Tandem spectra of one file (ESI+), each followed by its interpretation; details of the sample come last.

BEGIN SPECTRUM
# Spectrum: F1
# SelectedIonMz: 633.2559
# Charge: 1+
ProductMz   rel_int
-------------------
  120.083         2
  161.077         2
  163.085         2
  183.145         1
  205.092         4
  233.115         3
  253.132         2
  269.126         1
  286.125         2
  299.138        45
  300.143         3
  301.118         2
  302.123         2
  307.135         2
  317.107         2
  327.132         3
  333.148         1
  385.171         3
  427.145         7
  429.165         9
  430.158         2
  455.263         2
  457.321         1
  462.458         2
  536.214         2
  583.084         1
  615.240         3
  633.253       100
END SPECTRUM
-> Best ion formula, uncertain: C33H37N4O9+. Confidence 0.63.
Assigned peaks: 633.253: precursor; 429.165: C22H25N2O7+; 427.145: C17H23N4O9+; 385.171: C16H25N4O7+; 327.132: C18H19N2O4+; 317.107: C23H13N2+; 299.138: C17H19N2O3+; 205.092: C6H13N4O4+

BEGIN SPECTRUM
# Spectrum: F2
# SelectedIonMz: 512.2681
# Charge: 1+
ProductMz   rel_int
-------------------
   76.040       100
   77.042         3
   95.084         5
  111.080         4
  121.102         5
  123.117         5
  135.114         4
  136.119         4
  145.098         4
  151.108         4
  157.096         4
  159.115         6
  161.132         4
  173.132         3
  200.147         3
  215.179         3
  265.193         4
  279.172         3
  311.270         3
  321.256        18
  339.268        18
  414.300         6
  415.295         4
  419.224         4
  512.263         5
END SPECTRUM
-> Best ion formula, uncertain: C26H42NO7S+. Confidence 0.72.
Assigned peaks: 512.263: precursor; 414.300: C26H40NO3+ (loss of H2O4S); 339.268: C24H35O+; 321.256: C24H33+; 265.193: C20H25+; 161.132: C12H17+; 123.117: C9H15+; 121.102: C9H13+; 111.080: C7H11O+; 76.040: C2H6NO2+
Ranked candidates: CC(CCC(=O)NCC(=O)O)C1CCC2C3CC=C4CC(OS(=O)(=O)O)CCC4(C)C3CCC12C as [M+H]+, p=0.25; CC(CCC(=O)NCC(=O)O)C1CCC2C3C(O)CC4CC(OS(=O)(=O)O)CCC4(C)C3CCC12C as [M+H-H2O]+, p=0.05; not listed, p=0.70

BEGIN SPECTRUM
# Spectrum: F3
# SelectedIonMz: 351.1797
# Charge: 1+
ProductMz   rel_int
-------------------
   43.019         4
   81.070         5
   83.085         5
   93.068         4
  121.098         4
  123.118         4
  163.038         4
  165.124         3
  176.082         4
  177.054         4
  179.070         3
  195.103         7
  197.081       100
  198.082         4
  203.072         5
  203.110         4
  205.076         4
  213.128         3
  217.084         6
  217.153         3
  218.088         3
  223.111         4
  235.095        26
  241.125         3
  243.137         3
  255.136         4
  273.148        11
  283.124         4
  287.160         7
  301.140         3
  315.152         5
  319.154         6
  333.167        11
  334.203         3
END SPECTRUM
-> C19H27O6+; most likely C19H26O6 as [M+H]+. No structure assigned. Confidence 0.76.
Assigned peaks: 333.167: C19H25O5+ (loss of H2O); 319.154: C18H23O5+ (loss of CH4O); 273.148: C17H21O3+ (loss of C2H6O3); 235.095: C13H15O4+; 197.081: C10H13O4+; 83.085: C6H11+; 81.070: C6H9+

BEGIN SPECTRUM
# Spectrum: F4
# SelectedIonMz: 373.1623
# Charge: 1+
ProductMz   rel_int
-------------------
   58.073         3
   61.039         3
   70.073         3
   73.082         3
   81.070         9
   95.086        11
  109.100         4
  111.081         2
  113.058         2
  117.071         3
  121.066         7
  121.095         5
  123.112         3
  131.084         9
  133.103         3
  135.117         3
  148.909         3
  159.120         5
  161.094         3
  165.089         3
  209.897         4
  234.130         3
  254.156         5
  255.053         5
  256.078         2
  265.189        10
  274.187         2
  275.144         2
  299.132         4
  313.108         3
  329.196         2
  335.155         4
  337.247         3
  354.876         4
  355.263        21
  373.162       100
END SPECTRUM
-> Best ion formula, uncertain: C19H26NaO6+.

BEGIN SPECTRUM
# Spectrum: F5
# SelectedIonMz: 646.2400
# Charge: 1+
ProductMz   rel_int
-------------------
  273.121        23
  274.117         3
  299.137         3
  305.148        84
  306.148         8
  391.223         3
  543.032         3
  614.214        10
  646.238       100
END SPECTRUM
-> Neutral losses: CH4O to 614.214. Formula candidates: C34H36N3O10+ (score 0.12, explains 79%). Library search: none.

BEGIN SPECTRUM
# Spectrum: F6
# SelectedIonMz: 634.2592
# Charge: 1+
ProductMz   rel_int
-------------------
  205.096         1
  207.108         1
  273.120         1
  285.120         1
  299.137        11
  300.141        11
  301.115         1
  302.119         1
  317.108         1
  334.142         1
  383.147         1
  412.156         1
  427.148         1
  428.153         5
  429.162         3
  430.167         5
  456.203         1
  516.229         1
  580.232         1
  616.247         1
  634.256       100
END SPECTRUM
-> Neutral losses: H2O to 616.247. Formula candidates: C34H40N3O7S+ (score 0.09, explains 97%). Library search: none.

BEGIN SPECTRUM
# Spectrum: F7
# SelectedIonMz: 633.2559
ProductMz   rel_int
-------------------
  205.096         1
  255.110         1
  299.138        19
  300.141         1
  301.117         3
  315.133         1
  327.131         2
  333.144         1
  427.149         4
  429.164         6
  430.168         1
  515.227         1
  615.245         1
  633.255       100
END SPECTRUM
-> Best ion formula, uncertain: C33H37N4O9+. Confidence 0.66.
Assigned peaks: 633.255: precursor; 615.245: C33H35N4O8+ (loss of H2O); 429.164: C22H25N2O7+; 427.149: C22H23N2O7+; 333.144: C17H21N2O5+; 327.131: C15H21NO7+•; 315.133: C17H19N2O4+; 301.117: C16H17N2O4+; 299.138: C17H19N2O3+; 205.096: C11H13N2O2+

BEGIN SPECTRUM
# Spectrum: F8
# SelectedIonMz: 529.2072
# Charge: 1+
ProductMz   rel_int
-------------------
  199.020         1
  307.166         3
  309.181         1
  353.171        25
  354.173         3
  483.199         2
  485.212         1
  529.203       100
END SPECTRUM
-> C26H34NaO10+; most likely C26H34O10 as [M+Na]+. No structure assigned. Another ion of the same compound would help confirm this. Confidence 0.74.
Assigned peaks: 529.203: precursor; 485.212: C25H34NaO8+ (loss of CO2); 483.199: C25H32NaO8+ (loss of CH2O2); 353.171: C20H26NaO4+; 309.181: C19H26NaO2+; 307.166: C19H24NaO2+

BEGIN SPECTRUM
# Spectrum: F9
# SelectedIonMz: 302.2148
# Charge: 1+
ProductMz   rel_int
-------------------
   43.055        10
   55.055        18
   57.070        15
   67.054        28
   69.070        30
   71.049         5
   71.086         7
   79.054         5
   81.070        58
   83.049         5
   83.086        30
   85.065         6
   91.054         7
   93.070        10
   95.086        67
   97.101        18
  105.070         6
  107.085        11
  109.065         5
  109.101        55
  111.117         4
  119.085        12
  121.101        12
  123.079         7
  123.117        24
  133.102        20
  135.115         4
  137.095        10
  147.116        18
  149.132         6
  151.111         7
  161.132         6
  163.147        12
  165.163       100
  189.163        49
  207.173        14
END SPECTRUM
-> Best ion formula, uncertain: C16H32NO2S+. Confidence 0.81.
Assigned peaks: 207.173: C14H23O+ (loss of C2H9NOS); 189.163: C14H21+; 165.163: C12H21+; 163.147: C12H19+; 161.132: C12H17+; 151.111: C10H15O+; 149.132: C11H17+; 147.116: C11H15+; 137.095: C9H13O+; 133.102: C10H13+; 123.117: C9H15+; 123.079: C8H11O+; 121.101: C9H13+; 119.085: C9H11+; 111.117: C8H15+; 109.101: C8H13+; 109.065: C7H9O+; 107.085: C8H11+; 105.070: C8H9+; 97.101: C7H13+; 95.086: C7H11+; 93.070: C7H9+; 91.054: C7H7+; 85.065: C5H9O+; 83.086: C6H11+; 83.049: C5H7O+; 81.070: C6H9+; 79.054: C6H7+; 71.086: C5H11+; 71.049: C4H7O+; 69.070: C5H9+; 67.054: C5H7+; 57.070: C4H9+; 55.055: C4H7+; 43.055: C3H7+

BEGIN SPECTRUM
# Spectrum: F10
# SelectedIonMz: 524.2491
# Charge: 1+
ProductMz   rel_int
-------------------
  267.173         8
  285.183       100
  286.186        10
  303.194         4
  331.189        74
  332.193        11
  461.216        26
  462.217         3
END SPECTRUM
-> C26H38NO10+; most likely C26H34O10 as [M+NH4]+. No structure assigned. Class: Prenol lipids. Confidence 0.88.
Assigned peaks: 461.216: C25H33O8+ (loss of CH5NO2); 331.189: C20H27O4+; 285.183: C19H25O2+; 267.173: C19H23O+

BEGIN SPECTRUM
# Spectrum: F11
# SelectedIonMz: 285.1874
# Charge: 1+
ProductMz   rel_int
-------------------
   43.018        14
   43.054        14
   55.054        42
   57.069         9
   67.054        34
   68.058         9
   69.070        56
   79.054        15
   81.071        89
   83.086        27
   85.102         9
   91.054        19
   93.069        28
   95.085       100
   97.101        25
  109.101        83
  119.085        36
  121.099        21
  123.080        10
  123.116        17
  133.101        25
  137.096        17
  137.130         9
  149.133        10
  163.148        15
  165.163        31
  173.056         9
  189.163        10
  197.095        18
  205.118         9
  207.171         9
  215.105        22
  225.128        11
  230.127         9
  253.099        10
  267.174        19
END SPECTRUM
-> Small ions: 165.163 C12H21+, 163.148 C12H19+, 137.096 C9H13O+, 123.116 C9H15+, 109.101 C8H13+, 97.101 C7H13+, 95.085 C7H11+, 93.069 C7H9+, 85.102 C6H13+, 79.054 C6H7+, 69.070 C5H9+, 67.054 C5H7+, 57.069 C4H9+, 55.054 C4H7+, 43.054 C3H7+, 43.018 C2H3O+. Formula: undetermined. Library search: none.

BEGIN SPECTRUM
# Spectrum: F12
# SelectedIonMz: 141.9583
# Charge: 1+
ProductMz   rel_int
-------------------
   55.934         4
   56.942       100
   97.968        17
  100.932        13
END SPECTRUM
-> Reads as inorganic or metal-containing ion. Confidence 0.80.

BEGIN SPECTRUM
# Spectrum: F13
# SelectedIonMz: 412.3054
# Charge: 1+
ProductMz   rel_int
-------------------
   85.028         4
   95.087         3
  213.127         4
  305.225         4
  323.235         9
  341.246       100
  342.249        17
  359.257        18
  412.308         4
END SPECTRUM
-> [M+NH4]+ of C23H38O5; best candidate, uncertain: Norcholic acid, CC(CC(=O)O)C1CCC2C3C(O)CC4CC(O)CCC4(C)C3CC(O)C12C. Confidence 0.61.
Assigned peaks: 412.308: precursor; 359.257: C23H35O3+ (loss of 2 H2O + NH3); 341.246: C23H33O2+ (loss of H9NO3); 323.235: C23H31O+ (loss of H11NO4); 85.028: C4H5O2+
Ranked candidates for C23H38O5 [M+NH4]+: Norcholic acid, CC(CC(=O)O)C1CCC2C3C(O)CC4CC(O)CCC4(C)C3CC(O)C12C, p=0.61; Noravicholic acid, CC(CC(=O)O)C1C(O)CC2C3C(O)CC4CC(O)CCC4(C)C3CCC21C, p=0.08; CC(CCC(=O)O)C1CCC2C1C(O)CC1C2C(O)CC2CC(O)CCC21C, p=0.05; CC12CCC(O)CC1CC(O)C1C2CC(O)C2(C)C(CCCC(=O)O)CCC12, p=0.03; CC(CCC(=O)O)C1CCC2C3C(O)CC4CC(O)CCC4C3CC(O)C12C, p=0.03; not listed, p=0.20

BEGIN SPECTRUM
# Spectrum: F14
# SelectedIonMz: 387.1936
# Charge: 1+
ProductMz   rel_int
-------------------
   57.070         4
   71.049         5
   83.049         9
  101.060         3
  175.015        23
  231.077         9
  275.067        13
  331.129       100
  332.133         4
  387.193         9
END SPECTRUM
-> Best ion formula, uncertain: C21H27N2O5+. Confidence 0.75.
Assigned peaks: 387.193: precursor; 331.129: C17H19N2O5+ (loss of C4H8); 275.067: C13H11N2O5+; 83.049: C5H7O+; 71.049: C4H7O+; 57.070: C4H9+

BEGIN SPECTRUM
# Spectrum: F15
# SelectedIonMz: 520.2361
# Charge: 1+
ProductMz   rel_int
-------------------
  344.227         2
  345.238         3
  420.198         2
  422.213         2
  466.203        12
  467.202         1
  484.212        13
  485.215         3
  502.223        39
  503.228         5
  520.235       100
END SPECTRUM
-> Neutral losses: H2O to 502.223, 3 H2O to 466.203. Formula: undetermined. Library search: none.

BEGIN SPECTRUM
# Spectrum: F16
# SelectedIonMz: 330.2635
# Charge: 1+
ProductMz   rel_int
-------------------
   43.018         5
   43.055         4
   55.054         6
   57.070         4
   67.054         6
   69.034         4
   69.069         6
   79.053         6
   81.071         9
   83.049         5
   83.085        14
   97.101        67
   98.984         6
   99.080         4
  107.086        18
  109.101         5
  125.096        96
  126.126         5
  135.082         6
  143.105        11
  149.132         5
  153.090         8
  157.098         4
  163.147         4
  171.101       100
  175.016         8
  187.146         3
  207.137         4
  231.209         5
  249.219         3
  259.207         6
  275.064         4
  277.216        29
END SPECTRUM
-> C18H36NO4+; most likely C18H32O4 as [M+NH4]+. No structure assigned. Confidence 0.84.
Assigned peaks: 277.216: C18H29O2+ (loss of 2 H2O + NH3); 231.209: C17H27+ (loss of CH9NO4); 171.101: C9H15O3+; 163.147: C12H19+; 153.090: C9H13O2+; 149.132: C11H17+; 143.105: C8H15O2+; 125.096: C8H13O+; 109.101: C8H13+; 107.086: C8H11+; 97.101: C7H13+; 83.085: C6H11+; 83.049: C5H7O+; 79.053: C6H7+; 69.069: C5H9+; 67.054: C5H7+; 55.054: C4H7+; 43.055: C3H7+; 43.018: C2H3O+
Ranked candidates for C18H32O4 [M+NH4]+: 9-[(Z)-non-2-enoxy]-9-oxononanoic acid, CCCCCCC=CCOC(=O)CCCCCCCC(=O)O, p=0.39; not listed, p=0.61

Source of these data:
Source: Homo sapiens
MS platform: 6545 Q-TOF LC/MS
Title: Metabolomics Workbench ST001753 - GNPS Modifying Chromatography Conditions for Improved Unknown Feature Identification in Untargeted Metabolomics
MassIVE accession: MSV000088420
